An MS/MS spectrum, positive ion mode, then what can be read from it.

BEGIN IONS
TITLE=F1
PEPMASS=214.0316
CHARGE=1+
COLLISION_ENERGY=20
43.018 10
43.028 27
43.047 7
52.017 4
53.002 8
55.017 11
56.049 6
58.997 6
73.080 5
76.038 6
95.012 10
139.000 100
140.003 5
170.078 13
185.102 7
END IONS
Mass differences fit C2H5NO2 to 139.000. Tentative formulas, best first: C8H8NO6+ (49% of fragment height); C6H7F3NO4+ (52% of fragment height). If right, neutral C8H7NO6, [M+H]+. If C8H8NO6+: peaks explained: 95.012 C5H3O2+, 55.017 C3H3O+, 53.002 C3HO+, 52.017 C3H2N+, 43.018 C2H3O+. Observed at 5.5 min.

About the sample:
Organism or sample type: Homo sapiens
Acquired on: Bruker TIMS tof MS
Run details: extract: untreated raw urine; material: urine; chromatography: Reversed phase; Bruker Intensity Solo 1.8 C18-2 (2.1 × 100 mm 1.8 μm 90 Å); factor: Metabolite peak Area; sample source: Urine
Project: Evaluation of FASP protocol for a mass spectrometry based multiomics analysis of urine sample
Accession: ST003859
